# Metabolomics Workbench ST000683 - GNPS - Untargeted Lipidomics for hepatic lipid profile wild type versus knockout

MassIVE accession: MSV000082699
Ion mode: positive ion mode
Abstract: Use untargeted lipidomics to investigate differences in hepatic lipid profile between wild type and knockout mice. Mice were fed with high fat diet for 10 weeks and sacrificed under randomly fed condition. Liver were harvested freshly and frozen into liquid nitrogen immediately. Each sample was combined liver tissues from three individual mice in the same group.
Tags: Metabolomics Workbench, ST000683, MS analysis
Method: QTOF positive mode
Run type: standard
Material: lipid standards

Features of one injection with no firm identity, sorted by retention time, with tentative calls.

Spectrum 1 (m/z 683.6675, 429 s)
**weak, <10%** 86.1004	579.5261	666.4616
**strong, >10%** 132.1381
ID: Formula candidates: C42H87N2O4+ 0.11. Low-mass fragments fit 132.1381 C7H18NO+.

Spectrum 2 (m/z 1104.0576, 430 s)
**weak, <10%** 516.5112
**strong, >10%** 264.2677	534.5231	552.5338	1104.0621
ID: Best ion formula, uncertain: C70H139N2O6+. Some main peaks are unassigned, so the spectrum may be mixed.

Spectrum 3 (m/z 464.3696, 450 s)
**weak, <10%** 88.1126 [C5H14N+]	343.0120	429.0984	431.0857	447.1182	447.3434 [C28H47O4+ loss of NH3]
**strong, >10%** 74.0973 [C4H12N+]	382.4037	464.3736 [C28H50NO4+ precursor]
ID: Best ion formula, uncertain: C28H50NO4+. (p = 0.76)

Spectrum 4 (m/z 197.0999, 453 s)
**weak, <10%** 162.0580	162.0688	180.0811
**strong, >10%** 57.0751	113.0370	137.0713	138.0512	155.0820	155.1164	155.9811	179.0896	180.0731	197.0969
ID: Precursor loses NH3 to 180.0731, H2O to 179.0896.

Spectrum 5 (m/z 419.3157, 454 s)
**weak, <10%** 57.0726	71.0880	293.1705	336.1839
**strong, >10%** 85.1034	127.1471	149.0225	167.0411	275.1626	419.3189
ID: Formula candidates: C26H43O4+ 0.64. The first would be C26H42O4 as [M+H]+. Assuming C26H43O4+: fragments: 275.1626 C17H23O3+, 149.0225 C8H5O3+, 127.1471 C9H19+.

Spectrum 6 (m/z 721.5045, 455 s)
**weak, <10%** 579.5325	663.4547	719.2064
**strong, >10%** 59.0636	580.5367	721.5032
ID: Best ion formula, uncertain: C44H70N2O4P+. This ion alone may not settle the call.

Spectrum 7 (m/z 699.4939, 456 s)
**weak, <10%** 429.2437
**strong, >10%** 579.5289 [C35H72NaO4+]	601.5121 [C37H70NaO4+ loss of H3PO4]	699.4894 [C37H73NaO8P+ precursor]
ID: Likely formula C37H73O8P ([M+Na]+, ion C37H73NaO8P+). (p = 0.80)

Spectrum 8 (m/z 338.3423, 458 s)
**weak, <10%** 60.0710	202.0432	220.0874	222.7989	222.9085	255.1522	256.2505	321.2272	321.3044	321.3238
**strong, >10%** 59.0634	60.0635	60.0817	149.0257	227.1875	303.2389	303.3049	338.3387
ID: Best ion formula, uncertain: C22H44NO+. The call may need more than this one scan.

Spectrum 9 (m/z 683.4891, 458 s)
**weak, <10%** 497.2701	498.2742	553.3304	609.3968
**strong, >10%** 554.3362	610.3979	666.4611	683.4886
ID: Formula candidates: C41H68N2O4P+ 0.08. Precursor loses NH3 to 666.4611.

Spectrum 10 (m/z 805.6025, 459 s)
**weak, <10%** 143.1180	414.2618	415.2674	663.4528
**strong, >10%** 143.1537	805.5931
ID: Low-mass fragments fit 143.1537 C8H19N2+, 143.1180 C7H15N2O+.

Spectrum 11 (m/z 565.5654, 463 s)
**weak, <10%** 281.2945 [C18H37N2+]	299.3050 [C18H39N2O+]	309.3254 [C20H41N2+]	327.3357 [C20H43N2O+]
**strong, >10%** 282.2778 [C18H36NO+]	310.3094 [C20H40NO+]	565.5655 [C36H73N2O2+ precursor]
ID: Likely N-[2-(hexadecanoylamino)ethyl]octadecanamide, CCCCCCCCCCCCCCCCCC(=O)NCCNC(=O)CCCCCCCCCCCCCCC or a close isomer (C36H72N2O2, [M+H]+). (p = 0.73).
Candidates for C36H72N2O2 [M+H]+, with the chance of each: 73% N-[2-(hexadecanoylamino)ethyl]octadecanamide, CCCCCCCCCCCCCCCCCC(=O)NCCNC(=O)CCCCCCCCCCCCCCC; 27% not listed

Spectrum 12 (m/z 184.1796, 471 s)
**weak, <10%** 59.0625	101.0079	124.0249	143.0224	143.0542
**strong, >10%** 82.9995	84.0807 [C5H10N+]	101.1073 [C5H13N2+ loss of C5H9N]	184.1797 [C10H22N3+ precursor]
ID: Best ion formula, uncertain: C10H22N3+. The call may need more than this one scan. (p = 0.58)

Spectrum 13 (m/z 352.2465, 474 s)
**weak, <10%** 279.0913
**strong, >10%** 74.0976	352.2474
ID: Best ion formula, uncertain: C20H34NO4+. This scan alone may not settle the call.

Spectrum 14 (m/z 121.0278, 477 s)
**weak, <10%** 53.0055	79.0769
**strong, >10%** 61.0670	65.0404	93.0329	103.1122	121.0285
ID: Ion formula C7H5O2+; adduct and structure open. Some main peaks are unassigned, so the spectrum may be mixed.

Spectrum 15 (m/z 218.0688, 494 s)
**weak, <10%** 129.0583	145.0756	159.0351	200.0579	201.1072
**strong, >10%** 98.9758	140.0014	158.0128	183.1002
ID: Probably not a sample metabolite as such: calcium adduct ion, CaC7H16NO4+. (p = 0.62)

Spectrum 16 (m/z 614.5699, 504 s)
**weak, <10%** 327.2892 [C20H39O3+]
**strong, >10%** 313.2731 [C19H37O3+]	341.3045 [C21H41O3+]	579.5338 [C37H71O4+ loss of H2O + NH3]	614.5715 [C37H76NO5+ precursor]
ID: Likely formula C37H72O5 ([M+NH4]+, ion C37H76NO5+). Likely class: Glycerolipids. (p = 0.87)

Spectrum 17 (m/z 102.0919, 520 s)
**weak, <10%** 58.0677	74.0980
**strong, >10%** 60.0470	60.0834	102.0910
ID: Best ion formula, uncertain: C5H12NO+.

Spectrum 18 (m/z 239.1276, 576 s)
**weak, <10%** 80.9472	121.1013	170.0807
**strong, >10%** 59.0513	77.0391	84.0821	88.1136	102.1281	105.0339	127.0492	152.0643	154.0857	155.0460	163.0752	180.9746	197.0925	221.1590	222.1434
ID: Low-mass fragments fit 121.1013 C9H13+, 102.1281 C6H16N+, 77.0391 C6H5+.

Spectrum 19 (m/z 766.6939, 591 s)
**weak, <10%** 102.1298	465.4034	467.4078 [C29H55O4+]	507.4380 [C32H59O4+]	509.4500	549.4860 [C35H65O4+]	577.5104	579.5193	580.5379	748.7577	749.4875	749.5137
**strong, >10%** 493.4257 [C31H57O4+]	495.4433	521.4529 [C33H61O4+]	523.4714 [C33H63O4+]	581.5384	766.6913 [C47H92NO6+ precursor]
ID: Ion formula C47H92NO6+; adduct and structure open. Likely class: Glycerolipids. (p = 1.00)

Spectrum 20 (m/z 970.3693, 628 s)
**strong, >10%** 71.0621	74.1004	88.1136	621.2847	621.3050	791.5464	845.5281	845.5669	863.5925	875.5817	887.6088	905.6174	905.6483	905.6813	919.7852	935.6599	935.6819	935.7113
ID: No annotation.

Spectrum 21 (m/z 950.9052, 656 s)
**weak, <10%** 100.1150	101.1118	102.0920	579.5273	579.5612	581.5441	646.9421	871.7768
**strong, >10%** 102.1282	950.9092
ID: Best ion formula, uncertain: C60H120NO6+. This scan alone may not settle the call. (p = 0.76)

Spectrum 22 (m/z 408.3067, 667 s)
**weak, <10%** 279.1579 [C16H23O4+]
**strong, >10%** 149.0227 [C8H5O3+]	167.0328 [C8H7O4+]	391.2830 [C24H39O4+ loss of NH3]
ID: Likely formula C24H38O4 ([M+NH4]+, ion C24H42NO4+). (p = 0.87).
Candidates for C24H38O4 [M+NH4]+, with the chance of each: 30% Bis(2-ethylhexyl) terephthalate, CCCCC(CC)COC(=O)c1ccc(C(=O)OCC(CC)CCCC)cc1; 9% bis(2-ethylhexyl) benzene-1,3-dicarboxylate, CCCCC(CC)COC(=O)c1cccc(C(=O)OCC(CC)CCCC)c1; 6% dioctyl benzene-1,4-dicarboxylate, CCCCCCCCOC(=O)c1ccc(C(=O)OCCCCCCCC)cc1; 4% bis(6-methylheptyl) benzene-1,3-dicarboxylate, CC(C)CCCCCOC(=O)c1cccc(C(=O)OCCCCCC(C)C)c1; 4% dioctyl benzene-1,3-dicarboxylate, CCCCCCCCOC(=O)c1cccc(C(=O)OCCCCCCCC)c1; 47% not listed

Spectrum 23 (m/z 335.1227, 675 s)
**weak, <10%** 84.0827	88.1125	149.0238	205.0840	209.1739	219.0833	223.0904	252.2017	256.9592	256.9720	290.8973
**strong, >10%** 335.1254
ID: Formula candidates: C16H19N2O6+ 0.27. Low-mass fragments fit 88.1125 C5H14N+.

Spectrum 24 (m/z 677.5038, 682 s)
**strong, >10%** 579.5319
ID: Formula candidates: C37H75O6P2+ 0.14.

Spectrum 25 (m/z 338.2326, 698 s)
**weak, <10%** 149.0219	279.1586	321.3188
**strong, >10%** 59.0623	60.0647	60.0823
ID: Best ion formula, uncertain: C19H32NO4+. The call may need more than this one scan.
